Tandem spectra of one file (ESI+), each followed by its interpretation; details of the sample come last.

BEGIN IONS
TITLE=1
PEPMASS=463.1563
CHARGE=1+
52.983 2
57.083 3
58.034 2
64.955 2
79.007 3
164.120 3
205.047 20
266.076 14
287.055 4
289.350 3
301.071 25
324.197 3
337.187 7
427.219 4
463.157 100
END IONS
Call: The ion is C21H28NaO10+. This scan alone may not settle the call. Eluted at 3.5 min.

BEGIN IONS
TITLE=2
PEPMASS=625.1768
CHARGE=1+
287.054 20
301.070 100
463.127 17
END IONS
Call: Best ion formula, uncertain: C28H33O16+. Eluted at 3.5 min.
Fragment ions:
  301.070 C16H13O6+
  287.054 C15H11O6+

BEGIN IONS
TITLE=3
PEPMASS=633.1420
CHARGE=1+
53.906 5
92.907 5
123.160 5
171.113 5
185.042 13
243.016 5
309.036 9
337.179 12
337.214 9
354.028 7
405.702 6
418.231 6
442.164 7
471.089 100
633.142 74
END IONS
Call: Likely kaempferol 3,7-di-O-glucoside, O=c1c(OC2OC(CO)C(O)C(O)C2O)c(-c2ccc(O)cc2)oc2cc(OC3OC(CO)C(O)C(O)C3O)cc(O)c12 or a close isomer (C27H30O16, [M+Na]+). Eluted at 3.6 min.
Candidates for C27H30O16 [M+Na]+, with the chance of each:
  0.15 kaempferol 3,7-di-O-glucoside, O=c1c(OC2OC(CO)C(O)C(O)C2O)c(-c2ccc(O)cc2)oc2cc(OC3OC(CO)C(O)C(O)C3O)cc(O)c12
  0.10 Cyanidin-3,5-di-O-glucoside, [O-]c1cc(-c2[o+]c3cc(O)cc(OC4OC(CO)C(O)C(O)C4O)c3cc2OC2OC(CO)C(O)C(O)C2O)ccc1O
  0.75 not listed
Fragment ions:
  633.142 C27H30NaO16+ (precursor)
  471.089 C21H20NaO11+
  337.179 C22H25O3+
  309.036 C15H10NaO6+
  185.042 C6H10NaO5+

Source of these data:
Species: Thunbergia battiscombei
Mass spectrometer: Orbitrap Fusion
This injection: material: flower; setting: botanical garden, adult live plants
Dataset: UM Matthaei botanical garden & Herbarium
